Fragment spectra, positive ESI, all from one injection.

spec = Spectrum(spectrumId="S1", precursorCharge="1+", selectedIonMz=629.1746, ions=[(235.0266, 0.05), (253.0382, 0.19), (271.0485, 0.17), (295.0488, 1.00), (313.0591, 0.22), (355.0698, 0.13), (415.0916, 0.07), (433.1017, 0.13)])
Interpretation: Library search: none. Ranked ion formulas (unconfirmed): C24H37O17S+, score 0.09. RT 3.0 min.

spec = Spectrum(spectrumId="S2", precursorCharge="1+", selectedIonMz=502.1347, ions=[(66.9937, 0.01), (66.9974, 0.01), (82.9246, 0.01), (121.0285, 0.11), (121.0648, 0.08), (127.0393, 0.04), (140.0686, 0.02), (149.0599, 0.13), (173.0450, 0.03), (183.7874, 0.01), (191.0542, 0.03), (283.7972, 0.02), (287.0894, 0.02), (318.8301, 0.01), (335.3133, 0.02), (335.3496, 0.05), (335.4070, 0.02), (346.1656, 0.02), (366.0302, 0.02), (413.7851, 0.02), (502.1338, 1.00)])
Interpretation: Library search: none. No formula scored well. Small ions: 127.0393 C6H7O3+, 121.0648 C8H9O+. RT 3.4 min.

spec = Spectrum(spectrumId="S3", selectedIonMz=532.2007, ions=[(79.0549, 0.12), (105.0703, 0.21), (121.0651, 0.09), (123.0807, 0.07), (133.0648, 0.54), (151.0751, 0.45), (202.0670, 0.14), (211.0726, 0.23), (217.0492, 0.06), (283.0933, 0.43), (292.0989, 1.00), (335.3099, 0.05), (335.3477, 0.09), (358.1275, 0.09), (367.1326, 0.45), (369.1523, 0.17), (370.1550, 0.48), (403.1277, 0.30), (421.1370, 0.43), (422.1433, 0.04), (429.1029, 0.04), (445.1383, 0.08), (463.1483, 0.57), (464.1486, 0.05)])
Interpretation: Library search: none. No formula scored well. Small ions: 123.0807 C8H11O+, 121.0651 C8H9O+, 105.0703 C8H9+, 79.0549 C6H7+. RT 3.6 min.

spec = Spectrum(spectrumId="S4", precursorCharge="1+", selectedIonMz=452.1541, ions=[(121.0648, 0.09, "C8H9O+"), (124.0394, 0.34, "C6H6NO2+"), (131.0492, 1.00, "C9H7O+"), (149.0596, 0.23, "C9H9O2+"), (254.0809, 0.40, "C15H12NO3+"), (272.0912, 0.11, "C15H14NO4+"), (290.1019, 0.61, "C15H16NO5+"), (314.1383, 0.20, "C18H20NO4+")])
Interpretation: Tentative composition C21H26NO10+. (p = 0.60). RT 3.6 min.

spec = Spectrum(spectrumId="S5", precursorCharge="1+", selectedIonMz=480.1516, ions=[(106.0291, 0.11, "C6H4NO+"), (109.0287, 0.08, "C6H5O2+"), (124.0394, 0.31, "C6H6NO2+"), (127.0390, 0.06, "C6H7O3+"), (149.0601, 0.07, "C9H9O2+"), (177.0546, 0.22, "C10H9O3+"), (195.0653, 0.05, "C10H11O4+"), (250.0709, 0.35, "C12H12NO5+"), (268.0814, 1.00, "C12H14NO6+"), (286.0919, 0.09, "C12H16NO7+"), (462.1386, 0.19, "C22H24NO10+ (H2O lost)")])
Interpretation: Ion C22H26NO11+, likely [M+H]+ of C22H25NO11; structure open. A better scan would help confirm this. (p = 0.73). RT 3.6 min.

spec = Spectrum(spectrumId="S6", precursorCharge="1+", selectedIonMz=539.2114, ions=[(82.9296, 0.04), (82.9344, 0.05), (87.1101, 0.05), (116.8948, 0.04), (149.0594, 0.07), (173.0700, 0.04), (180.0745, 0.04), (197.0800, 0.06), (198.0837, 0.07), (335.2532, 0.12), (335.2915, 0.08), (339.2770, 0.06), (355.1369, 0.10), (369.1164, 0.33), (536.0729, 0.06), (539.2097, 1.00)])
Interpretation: Tentative composition C26H35O12+. A better scan would help confirm this. RT 3.7 min.

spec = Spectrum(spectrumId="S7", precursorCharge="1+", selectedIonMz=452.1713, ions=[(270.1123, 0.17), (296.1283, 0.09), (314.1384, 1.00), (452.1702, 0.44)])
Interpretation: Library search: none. Ranked ion formulas (unconfirmed): C20H31NNaO7S+, score 0.27. RT 3.8 min.

spec = Spectrum(spectrumId="S8", precursorCharge="1+", selectedIonMz=507.1476, ions=[(69.0342, 0.03, "C4H5O+"), (93.0702, 0.05, "C7H9+"), (121.0646, 0.12, "C8H9O+"), (127.0391, 0.12, "C6H7O3+"), (131.0492, 0.52, "C9H7O+"), (137.0601, 0.03, "C8H9O2+"), (149.0597, 0.72, "C9H9O2+"), (161.0600, 0.03, "C10H9O2+"), (173.0444, 0.17, "C7H9O5+"), (173.0596, 0.06, "C11H9O2+"), (179.0703, 0.27, "C10H11O3+"), (191.0543, 0.04, "C7H11O6+"), (197.0801, 0.07, "C10H13O4+"), (203.0526, 0.31, "C6H12NaO6+"), (293.1022, 0.16, "C15H17O6+"), (311.1143, 0.04, "C15H19O7+"), (327.0838, 0.70, "C16H16NaO6+"), (489.1386, 0.11, "C22H26NaO11+ (H2O lost)"), (507.1473, 1.00, "C22H28NaO12+ precursor")])
Interpretation: Tentative composition C22H28NaO12+. Another ion of the same compound would help confirm this. (p = 0.83). RT 4.0 min.

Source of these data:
Organism or sample type: Vitex agnus-castus
Mass spectrometer: Orbitrap Fusion
Setting: botanical garden, adult live plants
Material: leaf
Study: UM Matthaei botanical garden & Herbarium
